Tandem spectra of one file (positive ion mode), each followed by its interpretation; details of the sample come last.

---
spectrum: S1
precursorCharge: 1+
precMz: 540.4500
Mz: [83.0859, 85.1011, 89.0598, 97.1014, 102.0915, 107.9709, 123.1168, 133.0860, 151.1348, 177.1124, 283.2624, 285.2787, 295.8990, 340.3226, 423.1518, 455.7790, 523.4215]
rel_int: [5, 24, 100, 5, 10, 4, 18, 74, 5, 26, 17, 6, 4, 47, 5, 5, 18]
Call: [M+NH4]+ of C28H58O8; a weak lead is CCCCCCCCCCCCCCOCCOCCOCCOCCOCCOCCOCCO or something close to it. Class: Organooxygen compounds. Observed at 5.7 min.
Possible structures for C28H58O8 [M+NH4]+ (probability): 0.54 CCCCCCCCCCCCCCOCCOCCOCCOCCOCCOCCOCCO; 0.46 something else

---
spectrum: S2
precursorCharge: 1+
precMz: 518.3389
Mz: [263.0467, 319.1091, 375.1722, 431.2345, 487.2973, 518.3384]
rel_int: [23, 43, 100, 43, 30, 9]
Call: Precursor loses CH5N to 487.2973. Tentative formulas, best first: C30H49NO4P+ 0.30. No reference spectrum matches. Observed at 5.7 min.

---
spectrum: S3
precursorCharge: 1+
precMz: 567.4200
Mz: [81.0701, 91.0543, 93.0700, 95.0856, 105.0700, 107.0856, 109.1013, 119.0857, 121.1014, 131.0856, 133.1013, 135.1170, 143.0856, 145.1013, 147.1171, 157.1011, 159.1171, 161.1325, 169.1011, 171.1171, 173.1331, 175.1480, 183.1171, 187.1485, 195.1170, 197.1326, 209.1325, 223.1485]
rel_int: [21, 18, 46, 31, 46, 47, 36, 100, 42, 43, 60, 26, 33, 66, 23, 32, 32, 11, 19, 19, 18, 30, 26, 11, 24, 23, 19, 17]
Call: Likely formula C40H54O2 ([M+H]+, ion C40H55O2+). Class: Prenol lipids. Observed at 5.6 min.
Possible structures for C40H54O2 [M+H]+ (probability): 0.11 Diatoxanthin, CC(C#CC1=C(C)CC(O)CC1(C)C)=CC=CC(C)=CC=CC=C(C)C=CC=C(C)C=CC1=C(C)CC(O)CC1(C)C; 0.89 something else

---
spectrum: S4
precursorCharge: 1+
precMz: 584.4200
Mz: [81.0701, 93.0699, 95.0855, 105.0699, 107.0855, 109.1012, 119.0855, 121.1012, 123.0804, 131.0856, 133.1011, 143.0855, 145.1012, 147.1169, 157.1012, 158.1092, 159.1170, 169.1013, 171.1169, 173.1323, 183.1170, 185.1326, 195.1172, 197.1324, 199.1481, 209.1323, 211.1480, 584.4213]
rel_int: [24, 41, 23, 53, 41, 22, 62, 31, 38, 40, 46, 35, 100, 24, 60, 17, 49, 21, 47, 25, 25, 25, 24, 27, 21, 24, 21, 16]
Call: Low-mass fragments fit 157.1012 C12H13+, 145.1012 C11H13+, 119.0855 C9H11+. No formula scored well. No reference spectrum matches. Observed at 5.8 min.

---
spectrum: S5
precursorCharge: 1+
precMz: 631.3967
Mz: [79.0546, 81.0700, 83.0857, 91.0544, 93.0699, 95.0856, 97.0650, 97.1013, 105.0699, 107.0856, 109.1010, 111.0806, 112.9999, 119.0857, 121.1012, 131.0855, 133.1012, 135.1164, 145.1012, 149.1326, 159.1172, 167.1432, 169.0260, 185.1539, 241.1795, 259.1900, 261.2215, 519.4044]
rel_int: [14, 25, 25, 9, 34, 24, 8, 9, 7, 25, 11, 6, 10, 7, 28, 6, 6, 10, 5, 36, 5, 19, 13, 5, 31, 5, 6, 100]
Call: Low-mass fragments fit 149.1326 C11H17+, 121.1012 C9H13+, 93.0699 C7H9+. Tentative formulas, best first: C33H60O9P+ 0.36; C35H55N2O8+ 0.18. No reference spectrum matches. Observed at 5.6 min.

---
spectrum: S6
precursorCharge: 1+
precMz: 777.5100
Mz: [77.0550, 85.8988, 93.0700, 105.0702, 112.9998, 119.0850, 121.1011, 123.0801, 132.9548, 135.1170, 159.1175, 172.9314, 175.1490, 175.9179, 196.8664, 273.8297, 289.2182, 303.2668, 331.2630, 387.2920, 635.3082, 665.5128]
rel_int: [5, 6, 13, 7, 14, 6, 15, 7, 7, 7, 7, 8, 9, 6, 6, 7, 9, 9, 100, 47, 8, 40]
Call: Low-mass fragments fit 121.1011 C9H13+, 105.0702 C8H9+, 93.0700 C7H9+. No formula scored well. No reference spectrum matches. Observed at 5.7 min.

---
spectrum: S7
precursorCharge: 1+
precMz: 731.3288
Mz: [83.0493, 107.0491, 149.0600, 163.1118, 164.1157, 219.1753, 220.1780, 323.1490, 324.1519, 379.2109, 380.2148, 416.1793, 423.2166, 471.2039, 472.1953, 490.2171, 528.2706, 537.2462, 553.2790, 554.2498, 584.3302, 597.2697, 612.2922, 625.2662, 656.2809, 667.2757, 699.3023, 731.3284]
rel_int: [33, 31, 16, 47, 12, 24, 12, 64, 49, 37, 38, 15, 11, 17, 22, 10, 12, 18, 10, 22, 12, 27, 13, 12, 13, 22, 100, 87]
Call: Precursor loses CH4O to 699.3023. Low-mass fragments fit 163.1118 C11H15O+, 107.0491 C7H7O+, 83.0493 C5H7O+. No formula scored well. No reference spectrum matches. Observed at 5.7 min.

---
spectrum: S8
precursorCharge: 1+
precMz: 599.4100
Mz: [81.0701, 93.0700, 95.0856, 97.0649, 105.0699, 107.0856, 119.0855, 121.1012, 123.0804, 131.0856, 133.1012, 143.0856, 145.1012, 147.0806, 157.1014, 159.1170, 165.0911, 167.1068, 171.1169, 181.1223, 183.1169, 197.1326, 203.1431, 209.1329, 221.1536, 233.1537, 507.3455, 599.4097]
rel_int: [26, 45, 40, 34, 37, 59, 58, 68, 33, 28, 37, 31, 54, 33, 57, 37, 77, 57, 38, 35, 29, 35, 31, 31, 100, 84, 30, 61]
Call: Fragments: 233.1537 C15H21O2+, 221.1536 C14H21O2+, 165.0911 C10H13O2+. Ion formula probably C40H55O4+. Observed at 5.6 min.

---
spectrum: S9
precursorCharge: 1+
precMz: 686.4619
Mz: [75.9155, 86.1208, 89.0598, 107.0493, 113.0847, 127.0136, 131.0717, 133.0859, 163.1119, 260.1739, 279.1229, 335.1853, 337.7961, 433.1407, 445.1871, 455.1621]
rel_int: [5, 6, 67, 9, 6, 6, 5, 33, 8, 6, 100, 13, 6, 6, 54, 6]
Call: Likely formula C40H60O8 ([M+NH4]+, ion C40H64NO8+). Class: Benzene and substituted derivatives. A better scan would help confirm this. Observed at 5.8 min.
Possible structures for C40H60O8 [M+NH4]+ (probability): 0.15 CC(C)(C)c1cc(CCC(=O)OCC2(COC(=O)CCc3cc(C(C)(C)C)c(O)c(C(C)(C)C)c3)COCOC2)cc(C(C)(C)C)c1O (in silico); 0.04 CC(COC=O)(COC(=O)CCc1cc(C(C)(C)C)c(O)c(C(C)(C)C)c1)COC(=O)CCc1cc(C(C)(C)C)c(O)c(C(C)(C)C)c1; 0.81 something else

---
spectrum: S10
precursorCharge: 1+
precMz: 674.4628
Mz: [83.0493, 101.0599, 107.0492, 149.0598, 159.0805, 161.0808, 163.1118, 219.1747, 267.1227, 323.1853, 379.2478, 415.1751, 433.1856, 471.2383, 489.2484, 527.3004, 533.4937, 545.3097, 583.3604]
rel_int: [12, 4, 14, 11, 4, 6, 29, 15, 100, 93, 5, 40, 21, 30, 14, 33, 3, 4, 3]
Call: [M+NH4]+ of C39H60O8, probably CC(C)(C)c1cc(CCC(=O)OCC(CO)(CO)COC(=O)CCc2cc(C(C)(C)C)c(O)c(C(C)(C)C)c2)cc(C(C)(C)C)c1O. Class: Benzene and substituted derivatives. Observed at 5.6 min.
Possible structures for C39H60O8 [M+NH4]+ (probability): 0.77 CC(C)(C)c1cc(CCC(=O)OCC(CO)(CO)COC(=O)CCc2cc(C(C)(C)C)c(O)c(C(C)(C)C)c2)cc(C(C)(C)C)c1O; 0.23 something else

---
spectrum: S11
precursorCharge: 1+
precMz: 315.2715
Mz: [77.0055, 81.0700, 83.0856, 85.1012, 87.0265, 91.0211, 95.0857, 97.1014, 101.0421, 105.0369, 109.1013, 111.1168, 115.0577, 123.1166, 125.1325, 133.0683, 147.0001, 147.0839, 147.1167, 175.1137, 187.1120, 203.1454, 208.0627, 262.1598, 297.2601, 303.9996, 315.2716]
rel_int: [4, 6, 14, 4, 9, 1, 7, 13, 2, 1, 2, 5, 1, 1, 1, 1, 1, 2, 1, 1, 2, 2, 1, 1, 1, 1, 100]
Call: Main product ions: 97.1014 C7H13+, 83.0856 C6H11+. Likely formula C19H38OS ([M+H]+, ion C19H39OS+). Observed at 5.8 min.

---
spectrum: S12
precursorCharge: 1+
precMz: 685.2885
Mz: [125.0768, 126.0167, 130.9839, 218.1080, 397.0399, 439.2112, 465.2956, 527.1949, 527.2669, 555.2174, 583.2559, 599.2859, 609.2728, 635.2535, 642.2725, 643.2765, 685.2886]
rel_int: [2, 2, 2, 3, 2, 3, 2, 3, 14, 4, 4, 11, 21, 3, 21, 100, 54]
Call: Precursor loses C2H2O to 643.2765, C3H2O3 to 599.2859. No formula scored well. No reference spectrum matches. Observed at 5.7 min.

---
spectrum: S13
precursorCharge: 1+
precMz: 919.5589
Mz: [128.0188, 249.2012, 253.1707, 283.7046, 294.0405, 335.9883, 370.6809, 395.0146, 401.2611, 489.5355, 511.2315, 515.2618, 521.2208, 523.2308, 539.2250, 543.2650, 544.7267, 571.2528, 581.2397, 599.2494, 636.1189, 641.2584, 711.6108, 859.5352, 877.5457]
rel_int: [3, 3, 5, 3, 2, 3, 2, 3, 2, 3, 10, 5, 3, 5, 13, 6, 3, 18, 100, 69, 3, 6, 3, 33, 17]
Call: Precursor loses C2H2O to 877.5457, C2H4O2 to 859.5352. Ion formula probably C55H75N4O8+. Observed at 5.8 min.

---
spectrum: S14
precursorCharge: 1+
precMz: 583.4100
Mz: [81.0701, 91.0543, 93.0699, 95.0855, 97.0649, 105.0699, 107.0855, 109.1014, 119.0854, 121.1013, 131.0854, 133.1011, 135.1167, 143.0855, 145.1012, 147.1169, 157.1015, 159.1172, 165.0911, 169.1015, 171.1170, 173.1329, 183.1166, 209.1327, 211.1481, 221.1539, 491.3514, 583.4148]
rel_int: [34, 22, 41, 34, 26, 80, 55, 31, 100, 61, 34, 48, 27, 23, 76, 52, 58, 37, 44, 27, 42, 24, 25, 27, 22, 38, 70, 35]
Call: Low-mass fragments fit 145.1012 C11H13+, 119.0854 C9H11+, 105.0699 C8H9+. Tentative formulas, best first: C35H55N2O5+ 0.49. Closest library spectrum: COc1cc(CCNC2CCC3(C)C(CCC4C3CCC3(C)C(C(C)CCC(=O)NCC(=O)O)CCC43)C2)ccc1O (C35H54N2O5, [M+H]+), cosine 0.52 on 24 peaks; too weak to name it. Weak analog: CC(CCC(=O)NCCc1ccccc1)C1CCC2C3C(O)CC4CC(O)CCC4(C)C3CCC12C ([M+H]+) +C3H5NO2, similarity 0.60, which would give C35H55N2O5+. Observed at 5.9 min.

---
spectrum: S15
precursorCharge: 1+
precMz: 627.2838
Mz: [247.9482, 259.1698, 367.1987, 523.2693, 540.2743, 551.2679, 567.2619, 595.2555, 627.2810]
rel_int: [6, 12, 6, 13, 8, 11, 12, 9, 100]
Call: Precursor loses CH4O to 595.2555, C2H4O2 to 567.2619. Likely formula C35H38N4O7 ([M+H]+, ion C35H39N4O7+). Class: Tetrapyrroles and derivatives. A better scan would help confirm this. Observed at 5.6 min.
Possible structures for C35H38N4O7 [M+H]+ (probability): 0.31 CCC1c2cc3[nH]c4c(c3C)C(=O)C(O)(C(=O)OC)c4c3nc(cc4[nH]c(cc(n2)C1C)c(C(C)=O)c4C)C(C)C3CCC(=O)O; 0.69 something else

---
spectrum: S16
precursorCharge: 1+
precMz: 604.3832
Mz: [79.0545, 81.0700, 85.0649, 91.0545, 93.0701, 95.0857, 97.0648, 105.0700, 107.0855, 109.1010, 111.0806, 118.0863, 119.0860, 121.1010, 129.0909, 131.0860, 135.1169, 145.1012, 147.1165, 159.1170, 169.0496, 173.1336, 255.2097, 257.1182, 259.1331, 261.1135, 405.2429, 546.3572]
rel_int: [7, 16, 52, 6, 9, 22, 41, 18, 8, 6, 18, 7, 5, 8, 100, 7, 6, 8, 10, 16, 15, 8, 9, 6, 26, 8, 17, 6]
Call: Fragment formulas: 129.0909 C7H13O2+, 85.0649 C5H9O+. Tentatively Tetronomycin, C=C1OC(=O)C(C(=O)C(C)C2C(C)CCCC2C=C(CO)C2OC(C=CCC3CCC(C(C)OC)O3)CCC2C)=C1O (C34H50O8, [M+NH4]+). Observed at 5.6 min.
Possible structures for C34H50O8 [M+NH4]+ (probability): 0.64 Tetronomycin, C=C1OC(=O)C(C(=O)C(C)C2C(C)CCCC2C=C(CO)C2OC(C=CCC3CCC(C(C)OC)O3)CCC2C)=C1O; 0.36 something else

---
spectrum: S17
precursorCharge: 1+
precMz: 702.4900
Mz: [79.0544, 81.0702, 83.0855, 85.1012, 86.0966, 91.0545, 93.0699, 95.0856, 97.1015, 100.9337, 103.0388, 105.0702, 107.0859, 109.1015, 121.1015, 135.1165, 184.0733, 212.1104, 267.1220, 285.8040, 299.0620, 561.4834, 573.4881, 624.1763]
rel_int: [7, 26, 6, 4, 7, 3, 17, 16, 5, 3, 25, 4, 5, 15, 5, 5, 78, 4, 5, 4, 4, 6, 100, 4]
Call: Low-mass fragments fit 103.0388 C4H7O3+, 93.0699 C7H9+, 81.0702 C6H9+. No formula scored well. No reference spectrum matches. Observed at 5.6 min.

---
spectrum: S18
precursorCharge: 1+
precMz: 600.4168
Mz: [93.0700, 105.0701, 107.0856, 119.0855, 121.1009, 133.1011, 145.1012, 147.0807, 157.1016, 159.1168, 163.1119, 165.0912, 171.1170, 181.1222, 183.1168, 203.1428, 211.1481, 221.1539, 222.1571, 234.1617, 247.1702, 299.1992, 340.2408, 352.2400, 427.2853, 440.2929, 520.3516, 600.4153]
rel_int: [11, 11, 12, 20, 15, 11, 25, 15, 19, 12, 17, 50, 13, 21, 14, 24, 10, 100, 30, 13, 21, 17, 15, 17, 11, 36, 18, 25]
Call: Low-mass fragments fit 157.1016 C12H13+, 145.1012 C11H13+, 119.0855 C9H11+. No formula scored well. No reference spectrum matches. Observed at 5.8 min.

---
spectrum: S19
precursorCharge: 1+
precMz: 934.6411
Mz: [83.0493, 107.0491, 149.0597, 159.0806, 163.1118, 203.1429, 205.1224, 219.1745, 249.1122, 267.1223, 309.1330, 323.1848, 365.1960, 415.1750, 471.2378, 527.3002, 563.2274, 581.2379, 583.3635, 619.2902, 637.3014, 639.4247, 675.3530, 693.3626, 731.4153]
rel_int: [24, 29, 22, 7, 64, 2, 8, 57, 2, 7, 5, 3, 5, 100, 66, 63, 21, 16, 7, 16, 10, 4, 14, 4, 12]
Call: Peaks explained: 471.2378 C27H35O7+, 415.1750 C23H27O7+, 163.1118 C11H15O+. Tentatively CC(C)(C)c1cc(CCC(=O)OCC(CO)(COC(=O)CCc2cc(C(C)(C)C)c(O)c(C(C)(C)C)c2)COC(=O)CCc2cc(C(C)(C)C)c(O)c(C(C)(C)C)c2)cc(C(C)(C)C)c1O (C56H84O10, [M+NH4]+). Class: Benzene and substituted derivatives. Observed at 5.9 min.
Possible structures for C56H84O10 [M+NH4]+ (probability): 0.64 CC(C)(C)c1cc(CCC(=O)OCC(CO)(COC(=O)CCc2cc(C(C)(C)C)c(O)c(C(C)(C)C)c2)COC(=O)CCc2cc(C(C)(C)C)c(O)c(C(C)(C)C)c2)cc(C(C)(C)C)c1O; 0.36 something else

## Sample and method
Organism or sample type: Cucumis melo
Acquired on: Q Exactive
Material: leaf 2
Treatment: Pseudomonas 3610
Data set: bacterized plants
